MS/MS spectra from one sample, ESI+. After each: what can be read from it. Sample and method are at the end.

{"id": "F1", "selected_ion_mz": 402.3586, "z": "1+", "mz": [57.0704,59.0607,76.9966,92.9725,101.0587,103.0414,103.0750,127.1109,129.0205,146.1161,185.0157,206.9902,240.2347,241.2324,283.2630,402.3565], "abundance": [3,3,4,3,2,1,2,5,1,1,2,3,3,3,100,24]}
Formula candidates: C23H48NO4+, score 0.73. If C23H48NO4+: peaks explained: 283.2630 C18H35O2+, 127.1109 C8H15O+. RT = 16.4 min Collision energy 20.

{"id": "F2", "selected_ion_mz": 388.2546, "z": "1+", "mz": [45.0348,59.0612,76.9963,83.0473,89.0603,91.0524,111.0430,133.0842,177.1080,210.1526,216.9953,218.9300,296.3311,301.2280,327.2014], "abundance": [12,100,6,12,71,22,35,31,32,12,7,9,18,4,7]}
Best ion formula, uncertain: C16H38NO9+. This spectrum alone may not be enough to confirm it. The spectrum may be mixed. RT = 16.5 min Collision energy 20.

{"id": "F3", "selected_ion_mz": 394.3530, "z": "1+", "mz": [45.0347,57.0707,59.0619,89.0596,105.0273,119.0880,133.0846,151.0951,156.1369,177.1114,192.9432,195.1222,214.9786,337.0620], "abundance": [12,8,5,100,15,9,44,14,6,18,13,55,9,3], "annotation": ["","C4H9+","","","","","","","","","","C8H19O5+","",""]}
Best ion formula, uncertain: C21H48NO5+. This spectrum alone may not be enough to confirm it. RT = 16.7 min Collision energy 20.

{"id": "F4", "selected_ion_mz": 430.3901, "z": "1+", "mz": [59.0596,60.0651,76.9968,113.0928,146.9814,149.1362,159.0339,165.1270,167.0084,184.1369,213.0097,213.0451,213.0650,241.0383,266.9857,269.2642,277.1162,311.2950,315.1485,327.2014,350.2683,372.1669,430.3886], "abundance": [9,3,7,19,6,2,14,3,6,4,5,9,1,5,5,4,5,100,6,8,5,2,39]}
Formula candidates: C25H52NO4+, score 0.13. RT = 16.7 min Collision energy 20.

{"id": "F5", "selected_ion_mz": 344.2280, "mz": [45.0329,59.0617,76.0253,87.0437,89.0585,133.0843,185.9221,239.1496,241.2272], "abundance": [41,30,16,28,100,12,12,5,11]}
Small ions: 87.0437 C4H7O2+, 45.0329 C2H5O+. RT = 16.8 min Collision energy 20.

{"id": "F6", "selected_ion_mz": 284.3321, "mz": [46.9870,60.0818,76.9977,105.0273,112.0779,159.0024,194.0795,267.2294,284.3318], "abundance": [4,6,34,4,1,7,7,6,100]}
Ion C19H42N+, likely [M]+ of C19H42N; structure open. RT = 16.9 min Collision energy 20.

{"id": "F7", "selected_ion_mz": 505.3872, "z": "1+", "mz": [59.0607,89.0606,149.1318,168.9772,199.0310,221.2247,241.0024,259.0171,302.9813,408.3322,470.2214,474.2931,487.3499,487.4899], "abundance": [100,15,3,5,4,4,4,5,9,3,2,4,3,6], "annotation": ["C2H7N2+","","","","","","","","","","","","",""]}
Best ion formula, uncertain: C26H53N2O7+. Another ion of the same compound would help confirm this. RT = 17.1 min Collision energy 20.

{"id": "F8", "selected_ion_mz": 464.3594, "z": "1+", "mz": [57.0699,59.0621,76.9964,85.1022,89.0592,99.1174,145.0879,157.0885,158.9995,171.1385,213.0087,213.0447,241.0010,241.0398,279.9412,301.2097,338.9109], "abundance": [7,3,1,1,5,2,2,1,3,100,12,3,7,2,2,2,1], "annotation": ["C4H9+","","","","","","","","","C10H19O2+","","","","","","",""]}
Tentatively Tetraethylene glycol di(2-ethylhexanoate), CCCCC(CC)C(=O)OCCOCCOCCOCCOC(=O)C(CC)CCCC (C24H46O7, [M+NH4]+). RT = 17.1 min Collision energy 20.
Ranked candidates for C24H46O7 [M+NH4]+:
- Tetraethylene glycol di(2-ethylhexanoate), CCCCC(CC)C(=O)OCCOCCOCCOCCOC(=O)C(CC)CCCC: 0.66
- 2-[2-[2-(2-octanoyloxyethoxy)ethoxy]ethoxy]ethyl octanoate, CCCCCCCC(=O)OCCOCCOCCOCCOC(=O)CCCCCCC: 0.04
- CCCCCCCC(=O)OCCOCCOCCOCCOC(=O)C(CC)CCCC: 0.03
- none of these: 0.27

{"id": "F9", "selected_ion_mz": 402.3586, "z": "1+", "mz": [59.0615,76.9962,83.0527,95.0455,109.1025,119.0730,127.1129,147.0631,157.0102,185.0131,226.1929,238.9861,240.2294,241.2399,283.2621,284.2658,340.3270,341.3265,388.7911,402.3571], "abundance": [5,3,2,2,4,4,2,2,7,4,1,1,6,4,100,4,2,1,4,19], "annotation": ["","","","","","","","","","","","","","","C18H35O2+","","","","","precursor"]}
Best ion formula, uncertain: C23H48NO4+. This spectrum alone may not be enough to confirm it. RT = 17.2 min Collision energy 20.
Ranked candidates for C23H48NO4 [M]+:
- 2-hexadecanoyloxyethyl-bis(2-hydroxyethyl)-methylazanium, CCCCCCCCCCCCCCCC(=O)OCC[N+](C)(CCO)CCO: 0.43
- none of these: 0.57

{"id": "F10", "selected_ion_mz": 464.3594, "z": "1+", "mz": [43.0191,57.0694,59.0590,62.9826,73.0287,76.9977,92.9722,101.0613,120.9885,144.9880,158.9969,171.1380,172.1411,195.1216,198.9965,213.0096,213.0418,215.1635,226.9851,241.0050,241.0430,254.9630,256.9813,290.9109,447.4088], "abundance": [4,10,3,5,11,26,10,5,4,2,9,100,11,1,1,19,12,8,4,28,2,2,5,2,1], "annotation": ["","C4H9+","","","C3H5O2+","","","","","","","C10H19O2+","","","","","","C12H23O3+","","","","","","",""]}
Tentatively Tetraethylene glycol di(2-ethylhexanoate), CCCCC(CC)C(=O)OCCOCCOCCOCCOC(=O)C(CC)CCCC (C24H46O7, [M+NH4]+). RT = 17.5 min Collision energy 20.
Ranked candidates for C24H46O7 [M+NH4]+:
- Tetraethylene glycol di(2-ethylhexanoate), CCCCC(CC)C(=O)OCCOCCOCCOCCOC(=O)C(CC)CCCC: 0.64
- 2-[2-[2-(2-octanoyloxyethoxy)ethoxy]ethoxy]ethyl octanoate, CCCCCCCC(=O)OCCOCCOCCOCCOC(=O)CCCCCCC: 0.04
- CCCCCCCC(=O)OCCOCCOCCOCCOC(=O)C(CC)CCCC: 0.03
- none of these: 0.29

{"id": "F11", "selected_ion_mz": 505.3872, "z": "1+", "mz": [59.0296,59.0610,75.0927,89.0594,95.0856,103.0384,123.9392,131.0027,185.0159,213.0093,241.0003,377.0577,378.9501,445.1871], "abundance": [2,100,6,8,13,12,3,2,5,2,7,6,5,5], "annotation": ["","C2H7N2+","","","C7H11+","C4H7O3+","","","","","","","",""]}
Best ion formula, uncertain: C26H53N2O7+. Another ion of the same compound would help confirm this. RT = 17.6 min Collision energy 20.

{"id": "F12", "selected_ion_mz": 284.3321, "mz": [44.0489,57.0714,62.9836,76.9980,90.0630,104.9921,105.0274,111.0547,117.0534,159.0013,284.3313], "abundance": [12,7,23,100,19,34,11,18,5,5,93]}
Best ion formula, uncertain: C19H42N+. A better scan would help confirm this. Some main peaks are unassigned, so the spectrum may be mixed. RT = 17.7 min Collision energy 20.

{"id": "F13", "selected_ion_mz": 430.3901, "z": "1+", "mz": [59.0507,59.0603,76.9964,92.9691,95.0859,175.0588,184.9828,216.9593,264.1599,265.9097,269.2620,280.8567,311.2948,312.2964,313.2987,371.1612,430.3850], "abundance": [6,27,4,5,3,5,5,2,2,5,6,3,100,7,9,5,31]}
Formula candidates: C25H52NO4+, score 0.33. Small ions: 59.0603 C2H7N2+. RT = 17.7 min Collision energy 20.

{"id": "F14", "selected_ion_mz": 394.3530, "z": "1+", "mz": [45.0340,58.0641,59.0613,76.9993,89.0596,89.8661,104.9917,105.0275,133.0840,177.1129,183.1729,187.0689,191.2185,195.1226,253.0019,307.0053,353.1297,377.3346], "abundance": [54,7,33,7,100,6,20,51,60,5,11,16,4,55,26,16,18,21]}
Small ions: 89.0596 C4H9O2+, 45.0340 C2H5O+. RT = 17.8 min Collision energy 20.

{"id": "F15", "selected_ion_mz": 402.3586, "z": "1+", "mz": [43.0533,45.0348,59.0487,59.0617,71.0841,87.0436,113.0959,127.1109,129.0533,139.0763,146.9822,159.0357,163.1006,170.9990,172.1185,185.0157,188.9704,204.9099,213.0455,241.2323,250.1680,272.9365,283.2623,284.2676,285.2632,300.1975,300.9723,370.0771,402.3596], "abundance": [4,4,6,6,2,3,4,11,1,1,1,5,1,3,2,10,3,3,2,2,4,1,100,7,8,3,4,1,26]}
Formula candidates: C23H48NO4+, score 0.31. Small ions: 59.0487 C3H7O+. RT = 17.8 min Collision energy 20.

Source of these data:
Species named by the depositors: Mesocricetus auratus
MS platform: Agilent 6545 QTOF
Sample: material: Brain; chromatography: Reversed phase; Agilent InfinityLab Poroshell 120 EC-C18 (100 x 3mm,2.7um)
Project: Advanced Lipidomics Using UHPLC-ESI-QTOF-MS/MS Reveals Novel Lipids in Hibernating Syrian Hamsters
